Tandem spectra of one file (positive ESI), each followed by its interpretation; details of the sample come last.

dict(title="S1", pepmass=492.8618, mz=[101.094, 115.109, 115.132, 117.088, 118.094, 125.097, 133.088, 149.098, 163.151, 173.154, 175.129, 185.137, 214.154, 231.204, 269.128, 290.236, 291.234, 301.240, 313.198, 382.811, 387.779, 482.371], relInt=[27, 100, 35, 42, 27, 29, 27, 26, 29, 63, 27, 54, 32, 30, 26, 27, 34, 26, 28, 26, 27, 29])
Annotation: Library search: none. Formula: undetermined. By mass alone: 125.097 C8H13O+. Observed at 499 s.

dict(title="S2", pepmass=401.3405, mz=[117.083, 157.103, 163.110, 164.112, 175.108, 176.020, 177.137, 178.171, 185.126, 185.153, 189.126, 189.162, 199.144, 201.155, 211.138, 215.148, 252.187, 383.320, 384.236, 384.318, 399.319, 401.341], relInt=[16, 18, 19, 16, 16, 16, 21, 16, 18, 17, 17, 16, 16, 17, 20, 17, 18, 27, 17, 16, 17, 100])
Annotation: Best ion formula, uncertain: C27H45O2+. This scan alone may not settle the call. Much of the strong signal is not assigned to this ion. Observed at 506 s.

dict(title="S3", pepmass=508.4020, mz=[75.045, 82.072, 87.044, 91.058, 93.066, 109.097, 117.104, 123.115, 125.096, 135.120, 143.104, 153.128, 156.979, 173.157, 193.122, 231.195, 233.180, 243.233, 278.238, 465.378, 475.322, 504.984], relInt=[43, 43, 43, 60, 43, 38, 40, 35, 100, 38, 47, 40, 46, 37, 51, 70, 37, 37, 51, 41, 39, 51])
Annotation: Best ion formula, uncertain: C30H54NO5+. Much of the strong signal is not assigned to this ion. Observed at 509 s.

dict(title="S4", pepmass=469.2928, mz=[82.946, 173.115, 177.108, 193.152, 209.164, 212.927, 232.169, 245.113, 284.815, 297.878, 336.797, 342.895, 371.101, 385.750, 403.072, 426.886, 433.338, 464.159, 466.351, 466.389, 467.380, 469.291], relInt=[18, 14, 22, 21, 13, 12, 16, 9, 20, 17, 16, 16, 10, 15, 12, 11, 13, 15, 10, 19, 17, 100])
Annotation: Best ion formula, uncertain: C27H42NaO5+. This ion alone may not settle the call. Much of the strong signal is not assigned to this ion. Observed at 518 s.

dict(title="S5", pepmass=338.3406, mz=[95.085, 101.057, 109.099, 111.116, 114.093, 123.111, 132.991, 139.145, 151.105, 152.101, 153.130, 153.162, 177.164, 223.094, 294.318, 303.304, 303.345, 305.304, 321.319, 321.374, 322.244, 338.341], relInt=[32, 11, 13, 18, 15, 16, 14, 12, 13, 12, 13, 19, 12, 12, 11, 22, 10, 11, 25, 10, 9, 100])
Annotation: Probably FA 22:1 amide, C22H43NO, as [M+H]+. Observed at 518 s.

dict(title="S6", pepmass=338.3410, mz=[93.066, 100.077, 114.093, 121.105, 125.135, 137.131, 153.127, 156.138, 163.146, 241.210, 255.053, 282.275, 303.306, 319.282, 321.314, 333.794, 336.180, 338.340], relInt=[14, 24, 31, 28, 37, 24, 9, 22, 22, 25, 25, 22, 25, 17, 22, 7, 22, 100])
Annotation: Best ion formula, uncertain: C22H44NO+. This scan alone may not settle the call. Observed at 522 s.

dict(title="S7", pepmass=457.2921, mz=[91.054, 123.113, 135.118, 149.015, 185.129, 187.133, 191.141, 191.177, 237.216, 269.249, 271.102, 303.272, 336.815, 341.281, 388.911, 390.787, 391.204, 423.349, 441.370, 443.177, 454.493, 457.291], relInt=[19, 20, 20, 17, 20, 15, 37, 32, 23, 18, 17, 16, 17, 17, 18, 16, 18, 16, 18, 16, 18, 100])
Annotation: Best ion formula, uncertain: C26H42NaO5+. This ion alone may not settle the call. Much of the strong signal is not assigned to this ion. Observed at 523 s.

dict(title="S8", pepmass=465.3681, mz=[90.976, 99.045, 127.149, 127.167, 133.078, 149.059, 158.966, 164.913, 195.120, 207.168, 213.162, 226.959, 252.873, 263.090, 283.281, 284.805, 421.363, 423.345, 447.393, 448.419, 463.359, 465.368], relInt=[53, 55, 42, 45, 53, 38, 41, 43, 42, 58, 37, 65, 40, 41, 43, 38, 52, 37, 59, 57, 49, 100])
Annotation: Best ion formula, uncertain: C30H50NaO2+. This ion alone may not settle the call. Much of the strong signal is not assigned to this ion. Observed at 532 s.

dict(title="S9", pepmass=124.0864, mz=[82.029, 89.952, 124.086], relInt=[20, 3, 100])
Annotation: The ion is C6H10N3+. This scan alone may not settle the call. Observed at 536 s.

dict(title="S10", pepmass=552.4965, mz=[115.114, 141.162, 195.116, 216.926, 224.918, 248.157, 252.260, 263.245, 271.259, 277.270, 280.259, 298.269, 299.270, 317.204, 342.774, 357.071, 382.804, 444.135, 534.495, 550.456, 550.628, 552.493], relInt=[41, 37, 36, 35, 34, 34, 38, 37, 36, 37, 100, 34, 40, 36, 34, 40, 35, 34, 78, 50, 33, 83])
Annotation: Best ion formula, uncertain: C34H66NO4+. This scan alone may not settle the call. Much of the strong signal is not assigned to this ion. Observed at 538 s.

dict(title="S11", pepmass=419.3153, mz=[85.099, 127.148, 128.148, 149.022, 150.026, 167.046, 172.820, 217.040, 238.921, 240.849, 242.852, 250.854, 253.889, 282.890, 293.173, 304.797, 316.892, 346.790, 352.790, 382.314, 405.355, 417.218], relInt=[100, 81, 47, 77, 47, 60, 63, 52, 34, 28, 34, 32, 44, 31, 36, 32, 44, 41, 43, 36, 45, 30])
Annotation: Best ion formula, uncertain: C26H43O4+. This scan alone may not settle the call. Much of the strong signal is not assigned to this ion. Observed at 543 s.

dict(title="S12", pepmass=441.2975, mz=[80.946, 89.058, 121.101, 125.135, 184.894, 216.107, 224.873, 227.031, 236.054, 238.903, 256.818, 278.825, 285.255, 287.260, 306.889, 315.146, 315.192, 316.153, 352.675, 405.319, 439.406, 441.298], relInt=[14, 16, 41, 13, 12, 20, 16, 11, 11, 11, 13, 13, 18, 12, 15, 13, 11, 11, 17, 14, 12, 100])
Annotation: Best ion formula, uncertain: C26H42NaO4+. This ion alone may not settle the call. Much of the strong signal is not assigned to this ion. Observed at 544 s.

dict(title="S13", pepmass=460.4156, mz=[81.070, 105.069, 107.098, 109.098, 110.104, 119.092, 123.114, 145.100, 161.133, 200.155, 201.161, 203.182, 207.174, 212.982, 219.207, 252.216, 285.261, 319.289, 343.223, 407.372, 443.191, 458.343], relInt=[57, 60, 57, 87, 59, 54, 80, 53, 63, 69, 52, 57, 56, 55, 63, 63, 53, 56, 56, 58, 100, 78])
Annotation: The ion is C30H54NO2+. This scan alone may not settle the call. Much of the strong signal is not assigned to this ion. Observed at 544 s.

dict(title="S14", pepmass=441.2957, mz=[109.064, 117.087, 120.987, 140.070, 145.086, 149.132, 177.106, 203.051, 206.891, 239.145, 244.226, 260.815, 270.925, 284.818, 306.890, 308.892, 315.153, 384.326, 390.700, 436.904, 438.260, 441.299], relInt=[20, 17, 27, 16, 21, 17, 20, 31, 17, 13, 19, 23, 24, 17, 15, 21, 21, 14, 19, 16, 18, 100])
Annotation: Best ion formula, uncertain: C26H42NaO4+. This ion alone may not settle the call. Much of the strong signal is not assigned to this ion. Observed at 548 s.

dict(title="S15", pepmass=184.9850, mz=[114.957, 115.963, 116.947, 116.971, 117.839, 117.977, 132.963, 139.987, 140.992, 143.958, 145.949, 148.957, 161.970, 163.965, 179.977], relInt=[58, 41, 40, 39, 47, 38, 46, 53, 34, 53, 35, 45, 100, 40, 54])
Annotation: Reads as inorganic or metal-containing ion. This scan alone may not settle the call. Estimated probability 0.77. Observed at 551 s.

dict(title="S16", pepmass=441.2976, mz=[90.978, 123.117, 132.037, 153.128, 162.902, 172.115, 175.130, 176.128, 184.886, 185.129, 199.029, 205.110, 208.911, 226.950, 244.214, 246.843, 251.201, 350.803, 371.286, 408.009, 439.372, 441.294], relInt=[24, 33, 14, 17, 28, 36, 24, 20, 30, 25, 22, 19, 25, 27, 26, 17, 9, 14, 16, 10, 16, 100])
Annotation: Best ion formula, uncertain: C26H42NaO4+. This ion alone may not settle the call. Much of the strong signal is not assigned to this ion. Observed at 551 s.

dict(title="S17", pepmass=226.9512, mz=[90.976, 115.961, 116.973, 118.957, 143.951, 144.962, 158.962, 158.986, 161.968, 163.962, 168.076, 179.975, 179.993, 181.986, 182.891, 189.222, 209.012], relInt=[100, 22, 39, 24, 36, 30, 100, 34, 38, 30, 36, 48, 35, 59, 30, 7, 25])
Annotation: Reads as salt cluster ion (C3H3O6Na4+). This scan alone may not settle the call. Estimated probability 0.95. Observed at 562 s.

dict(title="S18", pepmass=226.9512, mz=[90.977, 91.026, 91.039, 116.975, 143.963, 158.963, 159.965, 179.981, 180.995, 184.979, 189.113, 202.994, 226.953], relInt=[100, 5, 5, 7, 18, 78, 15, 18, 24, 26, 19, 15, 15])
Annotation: Reads as inorganic or metal-containing ion. Estimated probability 0.80. Observed at 565 s.

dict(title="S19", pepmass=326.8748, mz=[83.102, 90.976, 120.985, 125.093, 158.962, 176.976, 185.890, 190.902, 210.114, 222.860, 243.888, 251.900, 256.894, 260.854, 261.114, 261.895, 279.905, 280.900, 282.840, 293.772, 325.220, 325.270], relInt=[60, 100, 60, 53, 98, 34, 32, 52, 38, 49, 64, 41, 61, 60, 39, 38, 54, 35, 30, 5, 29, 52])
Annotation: Reads as inorganic or metal-containing ion. This scan alone may not settle the call. Estimated probability 0.74. Observed at 566 s.

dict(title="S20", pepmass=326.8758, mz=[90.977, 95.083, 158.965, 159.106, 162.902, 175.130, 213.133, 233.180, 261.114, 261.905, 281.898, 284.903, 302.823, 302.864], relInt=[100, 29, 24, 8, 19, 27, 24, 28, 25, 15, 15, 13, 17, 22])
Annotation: Reads as inorganic or metal-containing ion. This scan alone may not settle the call. Estimated probability 0.78. Observed at 569 s.

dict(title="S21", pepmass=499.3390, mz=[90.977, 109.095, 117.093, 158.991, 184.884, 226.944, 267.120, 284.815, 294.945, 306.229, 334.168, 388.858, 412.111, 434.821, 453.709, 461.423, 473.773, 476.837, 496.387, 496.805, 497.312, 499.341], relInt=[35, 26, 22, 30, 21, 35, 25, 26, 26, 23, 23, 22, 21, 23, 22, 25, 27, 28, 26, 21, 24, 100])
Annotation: Best ion formula, uncertain: C29H48NaO5+. This ion alone may not settle the call. Much of the strong signal is not assigned to this ion. Observed at 572 s.

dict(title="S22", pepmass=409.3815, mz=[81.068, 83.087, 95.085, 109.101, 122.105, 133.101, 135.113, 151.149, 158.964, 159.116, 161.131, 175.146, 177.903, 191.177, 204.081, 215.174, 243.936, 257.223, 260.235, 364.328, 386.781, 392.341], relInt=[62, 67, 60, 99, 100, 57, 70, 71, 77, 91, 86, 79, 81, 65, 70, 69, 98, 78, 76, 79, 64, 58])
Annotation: Best ion formula, uncertain: C30H49+. This spectrum alone may not be enough to confirm it. Much of the strong signal is not assigned to this ion. Observed at 578 s.

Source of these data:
Organism: Homo sapiens
Acquired on: maXis
Material: skin swab, Face
Treatment: personal products resumed
Time: week 8
Method: C18 positive ESI, maXis Q-TOF
Clinical group: healthy
Project: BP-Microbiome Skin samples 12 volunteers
